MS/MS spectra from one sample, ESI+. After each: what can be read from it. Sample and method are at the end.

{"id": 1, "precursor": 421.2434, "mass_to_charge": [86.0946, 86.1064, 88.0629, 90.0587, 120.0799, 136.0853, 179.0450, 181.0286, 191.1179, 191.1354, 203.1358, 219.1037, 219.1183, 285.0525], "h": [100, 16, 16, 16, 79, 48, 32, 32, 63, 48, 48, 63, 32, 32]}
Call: Tentative composition C21H33N4O5+. This scan alone may not settle the call. The spectrum may be mixed. Elutes at 3.8 min.
Peak assignments: 191.1179 C11H15N2O+; 179.0450 C8H7N2O3+; 120.0799 C8H10N+

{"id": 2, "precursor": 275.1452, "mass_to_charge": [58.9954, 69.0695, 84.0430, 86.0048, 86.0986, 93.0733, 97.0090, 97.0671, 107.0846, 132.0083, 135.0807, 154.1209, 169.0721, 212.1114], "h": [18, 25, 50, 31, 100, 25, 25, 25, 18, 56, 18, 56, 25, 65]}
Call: Low-mass fragments fit 69.0695 C5H9+. Elutes at 3.8 min.

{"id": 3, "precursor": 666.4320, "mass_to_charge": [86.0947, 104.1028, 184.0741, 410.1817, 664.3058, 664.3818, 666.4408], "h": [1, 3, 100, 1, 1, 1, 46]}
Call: Tentatively the lipid PC 25:1;O2 (C33H64NO10P, [M+H]+). Elutes at 3.8 min.

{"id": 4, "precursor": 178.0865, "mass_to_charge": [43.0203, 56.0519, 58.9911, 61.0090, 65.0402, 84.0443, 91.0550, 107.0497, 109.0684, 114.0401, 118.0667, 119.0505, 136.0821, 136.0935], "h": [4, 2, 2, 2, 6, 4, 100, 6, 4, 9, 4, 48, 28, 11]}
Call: Ion formula C10H12NO2+; adduct and structure open. This scan alone may not settle the call. Elutes at 3.8 min.
Peak assignments: 107.0497 C7H7O+ (loss of C3H5NO); 91.0550 C7H7+ (loss of C3H5NO2); 84.0443 C4H6NO+ (loss of C6H6O)

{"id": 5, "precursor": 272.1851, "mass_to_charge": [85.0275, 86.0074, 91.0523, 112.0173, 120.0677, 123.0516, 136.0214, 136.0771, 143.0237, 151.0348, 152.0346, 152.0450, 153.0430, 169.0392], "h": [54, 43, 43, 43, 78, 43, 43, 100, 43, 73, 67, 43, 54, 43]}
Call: Ion formula C14H26NO4+; adduct and structure open. This scan alone may not settle the call. Some main peaks are unassigned, so the spectrum may be mixed. The spectrum may be mixed. Elutes at 3.8 min.

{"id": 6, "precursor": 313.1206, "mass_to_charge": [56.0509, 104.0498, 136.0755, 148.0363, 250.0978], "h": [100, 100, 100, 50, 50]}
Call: Tentative composition C14H21N2O4S+. The spectrum may be mixed. Elutes at 3.8 min.
Peak assignments: 136.0755 C8H10NO+ (loss of C6H11NO3S); 104.0498 C7H6N+

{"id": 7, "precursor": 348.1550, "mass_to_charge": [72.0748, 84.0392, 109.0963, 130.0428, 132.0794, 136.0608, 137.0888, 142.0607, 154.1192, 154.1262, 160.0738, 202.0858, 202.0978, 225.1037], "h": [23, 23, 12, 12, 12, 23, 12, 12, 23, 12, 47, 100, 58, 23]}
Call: Likely formula C17H21N3O5 ([M+H]+, ion C17H22N3O5+). Likely class: Carboxylic acids and derivatives. Elutes at 3.8 min.
Peak assignments: 202.0978 C11H12N3O+ (loss of C6H10O4); 202.0858 C12H12NO2+ (loss of C5H10N2O3); 142.0607 C5H8N3O2+; 136.0608 C4H10NO4+; 132.0794 C9H10N+
Possible structures for C17H21N3O5 [M+H]+ (probability): COC(=O)C(Cc1c[nH]c2ccccc12)NC(=O)CCC(N)C(=O)O (in silico) 0.11; Cc1cccc2[nH]cc(CC(NC(=O)CCC(N)C(=O)O)C(=O)O)c12 (in silico) 0.03; none of these 0.86

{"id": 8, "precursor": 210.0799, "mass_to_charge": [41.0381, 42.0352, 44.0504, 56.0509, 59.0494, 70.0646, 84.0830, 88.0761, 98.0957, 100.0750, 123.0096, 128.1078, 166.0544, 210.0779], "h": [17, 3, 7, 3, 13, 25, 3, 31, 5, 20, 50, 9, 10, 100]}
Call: [M+H]+ of C7H15NO4S, probably 3[N-Morpholino]propane sulfonic acid, O=S(=O)(O)CCCN1CCOCC1. Likely class: Oxazinanes. Elutes at 3.8 min.
Peak assignments: 210.0779 precursor; 128.1078 C7H14NO+ (piece *CCCN1CCOCC1); 123.0096 C3H7O3S+ (loss of C4H9NO); 100.0750 C5H10NO+ methylene-morpholinium; 98.0957 C6H12N+ (loss of CH4O4S); 88.0761 C4H10NO+ (piece *N1CCOCC1); 70.0646 C4H8N+ (loss of C3H8O4S); 59.0494 C3H7O+ (loss of C4H9NO3S); 44.0504 C2H6N+ (loss of C5H10O4S); 41.0381 C3H5+ (loss of C4H11NO4S)
Possible structures for C7H15NO4S [M+H]+ (probability): 3[N-Morpholino]propane sulfonic acid, O=S(=O)(O)CCCN1CCOCC1 0.84; none of these 0.16

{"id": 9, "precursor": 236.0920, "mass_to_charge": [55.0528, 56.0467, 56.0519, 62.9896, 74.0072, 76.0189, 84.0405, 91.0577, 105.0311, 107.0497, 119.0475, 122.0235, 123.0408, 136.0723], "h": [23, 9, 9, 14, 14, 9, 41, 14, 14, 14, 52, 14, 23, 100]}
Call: Tentative composition C12H14NO4+. Elutes at 3.8 min.

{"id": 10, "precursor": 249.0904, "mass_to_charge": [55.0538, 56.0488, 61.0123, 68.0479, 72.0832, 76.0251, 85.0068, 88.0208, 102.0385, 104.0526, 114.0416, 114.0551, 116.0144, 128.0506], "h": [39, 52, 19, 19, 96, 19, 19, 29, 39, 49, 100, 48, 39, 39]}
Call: Tentative composition C9H17N2O4S+. Likely class: Carboxylic acids and derivatives. This scan alone may not settle the call. Elutes at 3.8 min.
Peak assignments: 114.0551 C5H8NO2+ (loss of C4H9NO2S); 104.0526 C4H10NS+ (loss of C5H7NO4); 88.0208 C3H6NS+ (loss of C6H11NO4); 56.0488 C3H6N+ (loss of C6H11NO4S); 55.0538 C4H7+ (loss of C5H10N2O4S)
Possible structures for C9H16N2O4S [M+H]+ (probability): 2-[(2-acetamidoacetyl)amino]-4-methylsulfanylbutanoic acid, CSCCC(NC(=O)CNC(C)=O)C(=O)O 0.11; CSCCC(NC(=O)C(N)C(C)=O)C(=O)O (in silico) 0.03; none of these 0.86

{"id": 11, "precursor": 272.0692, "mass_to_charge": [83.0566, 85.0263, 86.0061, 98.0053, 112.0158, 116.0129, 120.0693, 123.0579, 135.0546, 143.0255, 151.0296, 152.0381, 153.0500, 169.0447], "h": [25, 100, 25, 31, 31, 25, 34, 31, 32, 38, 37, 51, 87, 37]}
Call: Precursor loses C5H7NO3 to 143.0255. Elutes at 3.8 min.

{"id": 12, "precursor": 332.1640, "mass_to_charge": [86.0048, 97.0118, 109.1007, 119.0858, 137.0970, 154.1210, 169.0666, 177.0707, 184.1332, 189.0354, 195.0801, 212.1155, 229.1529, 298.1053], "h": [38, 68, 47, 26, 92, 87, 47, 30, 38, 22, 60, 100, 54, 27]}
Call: Low-mass fragments fit 137.0970 C9H13O+, 119.0858 C9H11+, 109.1007 C8H13+. Elutes at 3.8 min.

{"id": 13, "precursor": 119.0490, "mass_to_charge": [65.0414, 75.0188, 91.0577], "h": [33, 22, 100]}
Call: Ion formula C8H7O+; adduct and structure open. This scan alone may not settle the call. Elutes at 3.8 min.

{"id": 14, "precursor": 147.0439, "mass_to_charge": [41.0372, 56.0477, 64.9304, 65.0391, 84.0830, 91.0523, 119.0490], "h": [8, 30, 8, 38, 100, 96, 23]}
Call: Ion formula C9H7O2+; adduct and structure open. This scan alone may not settle the call. Some main peaks are unassigned, so the spectrum may be mixed. Elutes at 3.8 min.

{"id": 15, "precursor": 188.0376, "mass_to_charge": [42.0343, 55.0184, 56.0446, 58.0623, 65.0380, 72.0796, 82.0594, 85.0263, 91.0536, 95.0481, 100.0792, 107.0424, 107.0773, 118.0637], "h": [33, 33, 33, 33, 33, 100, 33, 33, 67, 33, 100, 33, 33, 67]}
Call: Tentative composition C7H10NO3S+. Another ion of the same compound would help confirm this. Some main peaks are unassigned, so the spectrum may be mixed. Elutes at 3.8 min.

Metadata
Sample origin: Homo sapiens
MS platform: ABI Sciex 6600 TripleTOF
Study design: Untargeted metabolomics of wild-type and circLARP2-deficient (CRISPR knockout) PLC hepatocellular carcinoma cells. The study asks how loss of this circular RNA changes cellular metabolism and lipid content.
Genotype: circLARP2 knockout
Strain: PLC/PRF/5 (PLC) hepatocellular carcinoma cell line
Material: Cultured cells
Run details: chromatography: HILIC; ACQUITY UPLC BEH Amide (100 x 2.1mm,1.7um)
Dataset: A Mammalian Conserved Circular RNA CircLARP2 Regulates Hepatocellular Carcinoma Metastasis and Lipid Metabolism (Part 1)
